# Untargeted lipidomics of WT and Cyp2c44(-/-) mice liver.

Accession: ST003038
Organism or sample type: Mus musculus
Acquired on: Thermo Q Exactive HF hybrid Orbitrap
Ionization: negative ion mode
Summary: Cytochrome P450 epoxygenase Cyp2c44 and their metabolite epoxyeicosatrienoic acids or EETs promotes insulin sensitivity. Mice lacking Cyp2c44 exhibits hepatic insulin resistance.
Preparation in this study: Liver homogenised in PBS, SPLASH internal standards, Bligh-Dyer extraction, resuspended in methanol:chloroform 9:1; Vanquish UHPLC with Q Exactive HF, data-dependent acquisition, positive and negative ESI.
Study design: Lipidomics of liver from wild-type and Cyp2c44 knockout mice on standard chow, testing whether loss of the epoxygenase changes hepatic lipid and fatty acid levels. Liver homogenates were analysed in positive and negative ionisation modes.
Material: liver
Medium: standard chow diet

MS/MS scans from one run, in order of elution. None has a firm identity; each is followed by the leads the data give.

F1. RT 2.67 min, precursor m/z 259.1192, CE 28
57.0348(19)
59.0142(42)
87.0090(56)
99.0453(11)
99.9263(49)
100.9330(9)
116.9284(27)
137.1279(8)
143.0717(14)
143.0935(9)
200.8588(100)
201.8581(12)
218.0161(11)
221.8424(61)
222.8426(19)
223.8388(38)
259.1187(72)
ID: Ion formula C12H19O6-; adduct and structure open. This scan alone may not settle the call. Much of the strong signal is not assigned to this ion. The spectrum may be mixed.

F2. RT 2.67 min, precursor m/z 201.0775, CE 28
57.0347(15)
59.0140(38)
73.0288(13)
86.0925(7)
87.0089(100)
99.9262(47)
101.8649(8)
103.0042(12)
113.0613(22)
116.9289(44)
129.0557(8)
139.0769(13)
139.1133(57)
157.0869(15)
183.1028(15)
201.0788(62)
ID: Fragments with one fitting formula: 139.0769 C8H11O2-, 129.0557 C6H9O3-, 113.0613 C6H9O2-, 103.0042 C3H3O4-, 87.0089 C3H3O3-, 59.0140 C2H3O2-, 57.0347 C3H5O-. No confident formula. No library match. The spectrum may be mixed.

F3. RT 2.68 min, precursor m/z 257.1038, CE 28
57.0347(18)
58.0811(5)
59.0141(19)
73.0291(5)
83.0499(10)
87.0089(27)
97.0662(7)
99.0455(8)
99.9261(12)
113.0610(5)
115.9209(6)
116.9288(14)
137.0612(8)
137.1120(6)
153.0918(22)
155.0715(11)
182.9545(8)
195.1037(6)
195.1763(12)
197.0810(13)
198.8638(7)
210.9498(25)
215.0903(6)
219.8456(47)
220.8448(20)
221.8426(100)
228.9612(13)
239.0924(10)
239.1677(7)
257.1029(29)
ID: Ion formula probably C12H17O6-. This scan alone may not settle the call. The spectrum may be mixed.

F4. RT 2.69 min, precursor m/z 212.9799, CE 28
118.9245(14)
125.0974(3)
139.1129(4)
151.1131(5)
168.9896(100) C3F7-
169.0871(4)
169.1234(6)
177.9033(7)
ID: [M-H]- of C4HF7O2; probably PFBA, O=C(O)C(F)(F)C(F)(F)C(F)(F)F or a near isomer.
Ranked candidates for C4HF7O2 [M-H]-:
- 0.48 PFBA, O=C(O)C(F)(F)C(F)(F)C(F)(F)F
- 0.52 something else

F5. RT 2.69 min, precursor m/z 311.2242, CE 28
57.0347(1) C3H5O-
59.0141(1) C2H3O2-
62.9931(1)
66.0408(1)
87.0086(1) C3H3O3-
97.0664(1) C6H9O-
99.9265(1)
113.0973(1) C7H13O-
129.0561(1) C6H9O3-
129.0924(2) C7H13O2-
139.1132(3) C9H15O-
158.9784(1)
171.1028(9) C9H15O3-
174.9548(1)
181.1232(1) C11H17O2-
185.1184(2) C10H17O3-
195.1764(2) C13H23O-
197.1181(3) C11H17O3-
199.1343(2) C11H19O3-
211.1347(6) C12H19O3-
213.9824(4)
223.2071(2) C15H27O-
239.1998(1)
249.2220(4) C17H29O-
254.0804(2)
267.1972(2) C16H27O3-
267.2326(5) C17H31O2-
269.2125(9) C16H29O3-
275.2029(1) C18H27O2-
293.2129(22) C18H29O3-
300.9445(1)
300.9793(1)
311.2237(100) C18H31O4- (precursor)
ID: Ion formula probably C18H31O4-.

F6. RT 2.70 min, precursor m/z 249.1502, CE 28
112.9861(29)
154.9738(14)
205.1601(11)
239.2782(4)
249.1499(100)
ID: Ion formula C15H21O3-; adduct and structure open.

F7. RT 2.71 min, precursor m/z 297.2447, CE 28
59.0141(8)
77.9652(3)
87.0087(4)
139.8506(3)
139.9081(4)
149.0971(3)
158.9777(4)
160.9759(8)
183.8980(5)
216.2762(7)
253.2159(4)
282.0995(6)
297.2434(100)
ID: Ion formula C18H33O3-; adduct and structure open. This scan alone may not settle the call. The spectrum may be mixed.

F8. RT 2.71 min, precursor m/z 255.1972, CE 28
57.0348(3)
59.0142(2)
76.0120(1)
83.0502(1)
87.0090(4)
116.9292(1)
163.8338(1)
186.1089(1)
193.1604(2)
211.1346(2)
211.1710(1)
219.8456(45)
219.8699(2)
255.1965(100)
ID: Fragments with one fitting formula: 87.0090 C3H3O3-, 57.0348 C3H5O-. No confident formula. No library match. The spectrum may be mixed.

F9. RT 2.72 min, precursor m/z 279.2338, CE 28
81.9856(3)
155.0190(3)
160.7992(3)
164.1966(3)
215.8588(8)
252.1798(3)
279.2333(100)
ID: Ion formula probably C18H31O2-. This scan alone may not settle the call.

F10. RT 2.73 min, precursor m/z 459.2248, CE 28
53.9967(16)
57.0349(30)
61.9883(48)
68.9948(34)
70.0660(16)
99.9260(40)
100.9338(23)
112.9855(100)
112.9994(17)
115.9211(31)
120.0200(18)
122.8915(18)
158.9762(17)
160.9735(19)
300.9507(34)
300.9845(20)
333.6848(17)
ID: Fragments with one fitting formula: 70.0660 C4H8N-, 57.0349 C3H5O-. No confident formula. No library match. The spectrum may be mixed.

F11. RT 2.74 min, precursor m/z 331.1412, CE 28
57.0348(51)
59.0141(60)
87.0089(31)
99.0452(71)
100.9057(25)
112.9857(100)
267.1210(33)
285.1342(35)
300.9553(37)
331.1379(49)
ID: Fragments with one fitting formula: 99.0452 C5H7O2-, 87.0089 C3H3O3-, 59.0141 C2H3O2-, 57.0348 C3H5O-. No confident formula. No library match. The spectrum may be mixed.

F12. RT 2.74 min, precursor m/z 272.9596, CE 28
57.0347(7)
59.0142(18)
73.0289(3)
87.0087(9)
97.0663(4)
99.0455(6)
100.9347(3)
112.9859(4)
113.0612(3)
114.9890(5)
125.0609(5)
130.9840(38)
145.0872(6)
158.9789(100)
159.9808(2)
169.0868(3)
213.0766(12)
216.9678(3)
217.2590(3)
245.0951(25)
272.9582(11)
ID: Fragments with one fitting formula: 59.0142 C2H3O2-, 57.0347 C3H5O-. No confident formula. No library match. The spectrum may be mixed.

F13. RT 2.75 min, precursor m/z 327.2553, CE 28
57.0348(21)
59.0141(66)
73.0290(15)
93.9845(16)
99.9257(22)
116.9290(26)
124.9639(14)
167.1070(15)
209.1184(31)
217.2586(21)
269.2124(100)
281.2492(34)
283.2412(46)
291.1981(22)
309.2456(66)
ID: Neutral losses: H2O to 309.2456, CH2O2 to 281.2492. Fragments with one fitting formula: 59.0141 C2H3O2-, 57.0348 C3H5O-. No confident formula. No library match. The spectrum may be mixed.

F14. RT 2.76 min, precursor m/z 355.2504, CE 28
57.0348(5) C3H5O-
59.0141(18) C2H3O2-
84.9385(3)
87.0086(12) C3H3O3-
99.9264(18)
100.9342(3)
112.9857(6)
116.9289(14)
158.1326(3)
269.2124(6) C16H29O3-
285.8795(3)
293.2490(8) C19H33O2-
297.2093(4)
300.9727(4)
309.2443(8) C19H33O3-
319.2262(6)
337.2392(12) C20H33O4-
355.2489(100) C20H35O5- (precursor)
ID: Ion formula probably C20H35O5-. This scan alone may not settle the call.

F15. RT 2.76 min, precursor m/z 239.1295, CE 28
57.0347(9) C3H5O-
59.0141(7) C2H3O2-
61.9881(5)
68.9947(18)
83.0499(5) C5H7O-
101.0610(6) C5H9O2-
111.0453(8) C6H7O2-
111.0818(4) C7H11O-
112.9862(53)
135.0817(8) C9H11O-
151.1128(12) C10H15O-
154.0637(27) C8H10O3-•
167.1439(8) C11H19O-
176.9677(4)
177.0936(4)
182.0588(5)
195.1030(7) C11H15O3-
195.1393(100) C12H19O2-
196.1421(8)
216.0316(8)
239.1269(26) C13H19O4- (precursor)
ID: Ion formula probably C13H19O4-. The spectrum may be mixed.
